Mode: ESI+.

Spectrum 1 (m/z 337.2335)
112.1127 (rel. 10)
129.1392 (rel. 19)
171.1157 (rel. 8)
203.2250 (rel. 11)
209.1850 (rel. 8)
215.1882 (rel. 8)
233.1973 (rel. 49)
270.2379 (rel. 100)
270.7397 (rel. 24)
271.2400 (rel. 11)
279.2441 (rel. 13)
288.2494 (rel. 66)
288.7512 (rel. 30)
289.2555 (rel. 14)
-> Small ions: 129.1392 C7H17N2+, 112.1127 C7H14N+. Observed at 197 s.

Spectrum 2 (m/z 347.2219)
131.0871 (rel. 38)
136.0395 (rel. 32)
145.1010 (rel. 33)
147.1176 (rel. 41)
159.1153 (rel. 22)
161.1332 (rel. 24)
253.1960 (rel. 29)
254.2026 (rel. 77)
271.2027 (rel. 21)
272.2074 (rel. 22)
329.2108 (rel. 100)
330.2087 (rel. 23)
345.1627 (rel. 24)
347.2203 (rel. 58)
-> Ion formula C21H31O4+; adduct and structure open. Observed at 197 s.

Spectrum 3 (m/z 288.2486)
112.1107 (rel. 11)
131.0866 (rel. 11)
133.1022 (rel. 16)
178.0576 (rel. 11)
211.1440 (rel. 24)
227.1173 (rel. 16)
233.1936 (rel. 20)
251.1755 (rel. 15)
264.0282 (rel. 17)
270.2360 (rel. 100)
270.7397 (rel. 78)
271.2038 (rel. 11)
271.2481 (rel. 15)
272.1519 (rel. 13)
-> Unassigned. Observed at 197 s.

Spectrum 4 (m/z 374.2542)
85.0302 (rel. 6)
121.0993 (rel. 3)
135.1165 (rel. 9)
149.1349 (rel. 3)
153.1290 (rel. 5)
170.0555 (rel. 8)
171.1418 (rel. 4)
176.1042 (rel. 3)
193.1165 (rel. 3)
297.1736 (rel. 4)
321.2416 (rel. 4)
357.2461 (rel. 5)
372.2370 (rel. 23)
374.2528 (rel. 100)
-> Small ions: 170.0555 C6H8N3O3+, 135.1165 C10H15+. Observed at 198 s.

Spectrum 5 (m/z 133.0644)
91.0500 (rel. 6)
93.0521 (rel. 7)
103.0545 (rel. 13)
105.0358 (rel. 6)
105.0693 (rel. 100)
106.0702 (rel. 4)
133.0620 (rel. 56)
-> Neutral losses: CO to 105.0693, CH2O to 103.0545. Small ions: 103.0545 C8H7+. Observed at 199 s.

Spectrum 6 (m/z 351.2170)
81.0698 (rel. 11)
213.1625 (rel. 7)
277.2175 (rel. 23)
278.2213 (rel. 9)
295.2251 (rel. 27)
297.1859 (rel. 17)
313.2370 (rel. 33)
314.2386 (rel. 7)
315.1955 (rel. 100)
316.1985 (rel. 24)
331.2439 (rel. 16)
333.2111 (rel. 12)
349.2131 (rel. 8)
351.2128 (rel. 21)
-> Likely formula C20H30O5 ([M+H]+, ion C20H31O5+). Observed at 200 s.

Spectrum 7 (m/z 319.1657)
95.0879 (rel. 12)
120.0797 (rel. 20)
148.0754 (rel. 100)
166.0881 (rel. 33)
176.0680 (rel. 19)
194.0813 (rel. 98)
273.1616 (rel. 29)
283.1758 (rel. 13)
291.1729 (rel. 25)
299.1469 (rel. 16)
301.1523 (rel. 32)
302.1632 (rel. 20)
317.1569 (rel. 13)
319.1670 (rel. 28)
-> Best ion formula, uncertain: C17H23N2O4+. This scan alone may not settle the call. Observed at 200 s.

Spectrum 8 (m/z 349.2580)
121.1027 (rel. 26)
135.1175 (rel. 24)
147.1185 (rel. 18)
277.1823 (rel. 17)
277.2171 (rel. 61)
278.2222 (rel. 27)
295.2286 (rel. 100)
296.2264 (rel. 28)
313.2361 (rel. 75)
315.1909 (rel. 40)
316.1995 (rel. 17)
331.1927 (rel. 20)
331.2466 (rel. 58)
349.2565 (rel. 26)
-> Best ion formula, uncertain: C18H37O6+. Observed at 201 s.

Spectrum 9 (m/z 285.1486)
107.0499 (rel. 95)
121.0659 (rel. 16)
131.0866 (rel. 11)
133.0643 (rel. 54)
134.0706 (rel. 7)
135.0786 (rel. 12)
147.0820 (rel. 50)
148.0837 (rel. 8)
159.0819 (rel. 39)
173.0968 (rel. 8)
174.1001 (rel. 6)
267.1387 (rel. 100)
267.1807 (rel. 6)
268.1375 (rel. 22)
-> Ion formula C18H21O3+; adduct and structure open. This scan alone may not settle the call. Confidence 0.97. Observed at 203 s.
Chance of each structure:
  Enterodiol, OCC(Cc1cccc(O)c1)C(CO)Cc1cccc(O)c1 as [M+H-H2O]+ (0.30)
  Oc1cccc(CC2COCC2Cc2cccc(O)c2)c1 as [M+H]+ (0.08)
  other (0.62)
Annotated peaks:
  107.0499 C7H7O+
  133.0643 C9H9O+
  173.0968 C12H13O+
  267.1387 C18H19O2+

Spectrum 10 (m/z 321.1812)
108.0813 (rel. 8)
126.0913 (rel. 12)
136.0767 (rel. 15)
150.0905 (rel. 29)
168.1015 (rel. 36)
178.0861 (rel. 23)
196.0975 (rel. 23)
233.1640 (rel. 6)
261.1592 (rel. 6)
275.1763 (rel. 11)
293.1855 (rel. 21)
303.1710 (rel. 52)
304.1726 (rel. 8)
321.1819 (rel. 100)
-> Likely formula C17H24N2O4 ([M+H]+, ion C17H25N2O4+). Confidence 0.89. Observed at 204 s.
Annotated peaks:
  108.0813 C7H10N+
  126.0913 C7H12NO+
  136.0767 C8H10NO+
  150.0905 C9H12NO+
  168.1015 C9H14NO2+
  178.0861 C10H12NO2+
  196.0975 C10H14NO3+
  233.1640 C14H21N2O+
  261.1592 C15H21N2O2+
  275.1763 C16H23N2O2+
  293.1855 C16H25N2O3+
  303.1710 C17H23N2O3+
  321.1819 C17H25N2O4+ (precursor)

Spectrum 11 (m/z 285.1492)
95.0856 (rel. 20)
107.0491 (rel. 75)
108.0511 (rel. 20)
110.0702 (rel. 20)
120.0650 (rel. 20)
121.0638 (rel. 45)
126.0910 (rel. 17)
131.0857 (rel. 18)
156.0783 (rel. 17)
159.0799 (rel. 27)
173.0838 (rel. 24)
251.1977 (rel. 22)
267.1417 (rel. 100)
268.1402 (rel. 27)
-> Ion formula C18H21O3+; adduct and structure open. This scan alone may not settle the call. Much of the strong signal is not assigned to this ion. Observed at 205 s.

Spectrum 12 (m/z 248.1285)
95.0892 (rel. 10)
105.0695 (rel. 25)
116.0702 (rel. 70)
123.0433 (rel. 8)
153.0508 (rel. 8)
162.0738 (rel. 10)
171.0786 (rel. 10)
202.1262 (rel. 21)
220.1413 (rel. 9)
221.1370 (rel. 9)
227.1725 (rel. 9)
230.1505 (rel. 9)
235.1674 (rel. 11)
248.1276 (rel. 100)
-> Best ion formula, uncertain: C14H18NO3+. Observed at 205 s.

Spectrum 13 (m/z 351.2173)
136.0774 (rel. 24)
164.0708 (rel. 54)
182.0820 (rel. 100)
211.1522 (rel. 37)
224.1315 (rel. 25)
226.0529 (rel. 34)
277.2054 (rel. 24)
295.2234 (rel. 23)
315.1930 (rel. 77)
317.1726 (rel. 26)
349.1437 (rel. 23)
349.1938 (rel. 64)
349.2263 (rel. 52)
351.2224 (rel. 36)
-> Best ion formula, uncertain: C20H31O5+. This scan alone may not settle the call. Much of the strong signal is not assigned to this ion. Observed at 205 s.

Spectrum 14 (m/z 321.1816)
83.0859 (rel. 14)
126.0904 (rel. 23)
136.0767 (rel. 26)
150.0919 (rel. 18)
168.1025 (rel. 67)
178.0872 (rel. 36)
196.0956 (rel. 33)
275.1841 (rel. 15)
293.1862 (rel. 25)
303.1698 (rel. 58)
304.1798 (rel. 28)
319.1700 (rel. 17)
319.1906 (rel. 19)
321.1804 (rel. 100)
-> Likely formula C17H24N2O4 ([M+H]+, ion C17H25N2O4+). This scan alone may not settle the call. Confidence 0.86. Observed at 206 s.
Annotated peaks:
  83.0859 C6H11+
  126.0904 C7H12NO+
  136.0767 C8H10NO+
  150.0919 C9H12NO+
  168.1025 C9H14NO2+
  178.0872 C10H12NO2+
  293.1862 C16H25N2O3+
  303.1698 C17H23N2O3+
  321.1804 C17H25N2O4+ (precursor)

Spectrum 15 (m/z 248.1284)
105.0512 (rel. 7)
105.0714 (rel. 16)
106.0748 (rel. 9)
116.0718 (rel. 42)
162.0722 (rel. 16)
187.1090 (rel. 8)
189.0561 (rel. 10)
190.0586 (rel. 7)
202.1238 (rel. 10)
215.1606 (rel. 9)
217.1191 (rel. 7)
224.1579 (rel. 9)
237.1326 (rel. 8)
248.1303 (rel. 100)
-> Neutral losses: CH2O2 to 202.1238, C3H9N to 189.0561. Observed at 206 s.

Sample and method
Source: Mus musculus
Mass spectrometer: Bruker impact HD (Q-TOF)
Preparation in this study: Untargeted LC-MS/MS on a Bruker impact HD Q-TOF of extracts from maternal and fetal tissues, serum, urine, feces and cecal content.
Time: embryonic day 17.5
Material: cecum
Dataset: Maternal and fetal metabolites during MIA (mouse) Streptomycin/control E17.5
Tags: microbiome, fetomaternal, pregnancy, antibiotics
